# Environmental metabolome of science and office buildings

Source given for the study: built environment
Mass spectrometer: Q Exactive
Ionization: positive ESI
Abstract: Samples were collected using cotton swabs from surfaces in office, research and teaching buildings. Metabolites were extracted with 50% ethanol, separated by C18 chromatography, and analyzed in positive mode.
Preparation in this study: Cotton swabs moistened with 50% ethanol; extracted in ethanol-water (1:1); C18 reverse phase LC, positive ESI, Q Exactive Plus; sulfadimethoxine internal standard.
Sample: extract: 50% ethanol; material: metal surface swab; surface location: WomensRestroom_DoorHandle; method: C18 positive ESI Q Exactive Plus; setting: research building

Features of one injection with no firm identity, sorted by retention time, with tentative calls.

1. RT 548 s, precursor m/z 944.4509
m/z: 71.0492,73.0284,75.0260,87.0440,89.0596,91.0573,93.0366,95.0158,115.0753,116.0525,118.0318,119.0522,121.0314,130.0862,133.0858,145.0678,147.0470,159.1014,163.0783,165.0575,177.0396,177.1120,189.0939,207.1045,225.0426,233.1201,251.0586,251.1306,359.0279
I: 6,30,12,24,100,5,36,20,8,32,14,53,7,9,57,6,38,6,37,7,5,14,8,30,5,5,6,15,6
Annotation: Fragments with one fitting formula: 159.1014 C8H15O3+, 130.0862 C6H12NO2+, 115.0753 C6H11O2+, 89.0596 C4H9O2+, 87.0440 C4H7O2+, 73.0284 C3H5O2+, 71.0492 C4H7O+.

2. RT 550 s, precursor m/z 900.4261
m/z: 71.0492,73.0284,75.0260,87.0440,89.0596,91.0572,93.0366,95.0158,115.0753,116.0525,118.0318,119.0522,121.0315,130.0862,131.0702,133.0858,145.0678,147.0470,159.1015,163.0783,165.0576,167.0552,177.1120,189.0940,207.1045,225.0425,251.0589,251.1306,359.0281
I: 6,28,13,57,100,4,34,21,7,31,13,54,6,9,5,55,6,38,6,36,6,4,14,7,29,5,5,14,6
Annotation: Fragments with one fitting formula: 159.1015 C8H15O3+, 130.0862 C6H12NO2+, 115.0753 C6H11O2+, 89.0596 C4H9O2+, 87.0440 C4H7O2+, 73.0284 C3H5O2+, 71.0492 C4H7O+.

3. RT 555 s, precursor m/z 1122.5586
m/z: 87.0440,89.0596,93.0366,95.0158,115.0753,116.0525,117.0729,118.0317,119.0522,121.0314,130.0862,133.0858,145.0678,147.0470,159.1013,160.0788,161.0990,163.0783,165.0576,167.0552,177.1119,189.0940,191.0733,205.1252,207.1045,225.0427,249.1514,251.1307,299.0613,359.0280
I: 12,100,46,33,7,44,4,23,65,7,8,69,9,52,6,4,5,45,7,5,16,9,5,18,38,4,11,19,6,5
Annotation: Fragments with one fitting formula: 159.1013 C8H15O3+, 130.0862 C6H12NO2+, 115.0753 C6H11O2+, 89.0596 C4H9O2+, 87.0440 C4H7O2+.

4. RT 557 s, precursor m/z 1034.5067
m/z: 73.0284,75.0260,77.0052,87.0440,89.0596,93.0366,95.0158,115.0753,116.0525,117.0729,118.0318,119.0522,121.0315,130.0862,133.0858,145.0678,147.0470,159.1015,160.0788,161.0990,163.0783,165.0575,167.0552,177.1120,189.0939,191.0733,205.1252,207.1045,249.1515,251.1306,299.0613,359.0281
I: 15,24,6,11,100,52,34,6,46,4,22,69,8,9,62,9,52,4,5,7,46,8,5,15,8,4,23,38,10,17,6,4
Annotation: Fragments with one fitting formula: 130.0862 C6H12NO2+, 115.0753 C6H11O2+, 89.0596 C4H9O2+, 87.0440 C4H7O2+, 73.0284 C3H5O2+.

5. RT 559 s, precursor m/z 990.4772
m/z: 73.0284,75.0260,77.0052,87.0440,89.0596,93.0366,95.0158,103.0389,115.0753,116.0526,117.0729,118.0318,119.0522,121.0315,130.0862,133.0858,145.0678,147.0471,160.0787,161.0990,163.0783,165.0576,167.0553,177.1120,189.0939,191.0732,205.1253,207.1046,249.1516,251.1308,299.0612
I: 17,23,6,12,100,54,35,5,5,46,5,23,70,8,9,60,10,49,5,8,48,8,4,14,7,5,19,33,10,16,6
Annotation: Fragments with one fitting formula: 130.0862 C6H12NO2+, 115.0753 C6H11O2+, 103.0389 C4H7O3+, 89.0596 C4H9O2+, 87.0440 C4H7O2+, 73.0284 C3H5O2+.

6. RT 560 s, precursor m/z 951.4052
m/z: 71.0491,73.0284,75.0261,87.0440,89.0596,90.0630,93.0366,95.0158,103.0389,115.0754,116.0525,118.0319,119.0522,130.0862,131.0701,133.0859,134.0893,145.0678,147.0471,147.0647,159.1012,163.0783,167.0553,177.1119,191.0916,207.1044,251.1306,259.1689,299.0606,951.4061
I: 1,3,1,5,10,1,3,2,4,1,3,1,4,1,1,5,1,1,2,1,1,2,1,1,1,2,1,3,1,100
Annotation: Fragments with one fitting formula: 131.0701 C6H11O3+, 130.0862 C6H12NO2+, 115.0754 C6H11O2+, 103.0389 C4H7O3+, 89.0596 C4H9O2+, 87.0440 C4H7O2+, 73.0284 C3H5O2+, 71.0491 C4H7O+.

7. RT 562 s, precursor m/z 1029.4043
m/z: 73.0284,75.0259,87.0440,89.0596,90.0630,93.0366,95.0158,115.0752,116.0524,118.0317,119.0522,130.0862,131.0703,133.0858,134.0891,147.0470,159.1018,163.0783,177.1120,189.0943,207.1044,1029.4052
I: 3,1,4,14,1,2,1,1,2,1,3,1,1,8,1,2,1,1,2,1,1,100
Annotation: Fragments with one fitting formula: 159.1018 C8H15O3+, 130.0862 C6H12NO2+, 115.0752 C6H11O2+, 89.0596 C4H9O2+, 87.0440 C4H7O2+, 73.0284 C3H5O2+.

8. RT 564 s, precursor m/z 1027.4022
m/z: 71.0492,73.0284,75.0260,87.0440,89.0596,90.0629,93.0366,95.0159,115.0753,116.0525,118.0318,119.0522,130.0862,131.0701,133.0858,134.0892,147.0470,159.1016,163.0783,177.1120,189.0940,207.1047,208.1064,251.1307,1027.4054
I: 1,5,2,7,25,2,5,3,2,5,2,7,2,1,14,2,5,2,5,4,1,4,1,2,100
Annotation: Fragments with one fitting formula: 159.1016 C8H15O3+, 131.0701 C6H11O3+, 130.0862 C6H12NO2+, 115.0753 C6H11O2+, 89.0596 C4H9O2+, 87.0440 C4H7O2+, 73.0284 C3H5O2+, 71.0492 C4H7O+.
